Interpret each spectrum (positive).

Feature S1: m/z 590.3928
high (above 25% of base peak):
89.0602 [C4H9O2+]; 133.0859 [C6H13O3+]; 493.4095 [C27H57O7+]; 494.4127
mid (5-25%):
85.1017 [C6H13+]; 97.1017 [C7H13+]; 177.1121 [C8H17O4+]; 283.1750 [C12H27O7+]; 299.2937 [C19H39O2+]; 510.4345
Annotation?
Best ion formula, uncertain: C27H60NO10S+. Confidence 0.63. RT 379 s.
Possible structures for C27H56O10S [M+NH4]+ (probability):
- CCCCCCCCCCCCCCCOCCOCCOCCOCCOCCOCCOS(=O)(=O)O: 0.49
- something else: 0.51

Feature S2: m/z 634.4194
high (above 25% of base peak):
89.0602 [C4H9O2+]; 133.0860 [C6H13O3+]; 537.4354 [C29H61O8+]
mid (5-25%):
85.0766; 85.1018 [C6H13+]; 177.1122 [C8H17O4+]; 327.2006 [C14H31O8+]; 471.3643; 538.4399; 554.4629
What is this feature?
C29H64NO11S+; most likely C29H60O11S as [M+NH4]+. No structure assigned. Confidence 0.87. RT 380 s.
Possible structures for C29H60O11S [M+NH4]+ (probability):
- CCCCCCCCCCCCCCCOCCOCCOCCOCCOCCOCCOCCOS(=O)(=O)O (in silico): 0.15
- something else: 0.85

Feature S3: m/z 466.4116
high (above 25% of base peak):
89.0602; 133.0859; 239.1485 [C10H23O6+]
mid (5-25%):
85.1017 [C6H13+]; 87.0447 [C4H7O2+]; 90.0645; 177.1148; 180.9895; 449.3839 [C25H53O6+]; 450.3963
Annotation?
[M+NH4]+ of C25H52O6; a weak lead is CCCCCCCCCCCCCCCOCCOCCOCCOCCOCCO or something close to it. Confidence 0.53. RT 378 s.
Possible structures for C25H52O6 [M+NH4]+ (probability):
- CCCCCCCCCCCCCCCOCCOCCOCCOCCOCCO: 0.53
- something else: 0.47

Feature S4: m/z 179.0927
high (above 25% of base peak):
137.0821 [C6H9N4+]
mid (5-25%):
95.0608 [C5H7N2+]; 110.0716 [C5H8N3+]; 111.9686; 112.0873 [C5H10N3+]; 116.9721; 136.0869 [C7H10N3+]; 138.1023; 139.0975; 179.0927 [C8H11N4O+ precursor]
Which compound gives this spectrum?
C8H11N4O+; most likely C8H10N4O as [M+H]+. No structure assigned. Confidence 0.84. RT 377 s.

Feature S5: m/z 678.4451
high (above 25% of base peak):
89.0602 [C4H9O2+]; 133.0859 [C6H13O3+]
mid (5-25%):
85.0766; 85.1018 [C6H13+]; 177.1121 [C8H17O4+]; 471.3650; 515.3909; 581.4629 [C31H65O9+]; 582.4655; 598.4894
What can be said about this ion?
C31H68NO12S+; most likely C31H64O12S as [M+NH4]+. No structure assigned. Confidence 0.78. RT 380 s.
Possible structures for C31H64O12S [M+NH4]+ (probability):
- CCCCCCCCCCCCCCCOCCOCCOCCOCCOCCOCCOCCOCCOS(=O)(=O)O (in silico): 0.17
- something else: 0.83

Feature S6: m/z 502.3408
high (above 25% of base peak):
89.0602 [C4H9O2+]; 133.0860 [C6H13O3+]; 195.1226 [C8H19O5+]; 405.3571 [C23H49O5+]; 406.3605
mid (5-25%):
85.1017 [C6H13+]; 107.0705 [C4H11O3+]; 151.0964 [C6H15O4+]; 177.1121 [C8H17O4+]
low (below 5%):
196.1292
Identity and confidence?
[M+NH4]+ of C23H48O8S; a weak lead is CCCCCCCCCCCCCCCOCCOCCOCCOCCOS(=O)(=O)O or something close to it. Likely class: Organic sulfuric acids and derivatives. Confidence 0.65. RT 376 s.
Possible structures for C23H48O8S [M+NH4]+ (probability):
- CCCCCCCCCCCCCCCOCCOCCOCCOCCOS(=O)(=O)O: 0.65
- something else: 0.35

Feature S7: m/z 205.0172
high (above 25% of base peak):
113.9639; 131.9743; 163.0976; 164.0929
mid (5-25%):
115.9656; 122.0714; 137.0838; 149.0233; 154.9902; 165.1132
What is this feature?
Reads as iron adduct ion (FeC7H9N4+). This scan alone may not settle the call. Confidence 0.75. RT 375 s.

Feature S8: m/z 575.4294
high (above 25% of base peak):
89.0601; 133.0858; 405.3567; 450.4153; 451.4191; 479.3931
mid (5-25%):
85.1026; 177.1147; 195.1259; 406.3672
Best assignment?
Best ion formula, uncertain: C35H59O6+. The call may need more than this one scan. RT 375 s.

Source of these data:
Listed for the study as a whole: Homo sapiens, environmental samples
MS platform: Orbitrap (Q-Exactive)
Preparation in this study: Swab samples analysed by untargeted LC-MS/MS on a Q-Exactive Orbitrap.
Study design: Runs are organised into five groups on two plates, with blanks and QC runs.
Material: swab
Repository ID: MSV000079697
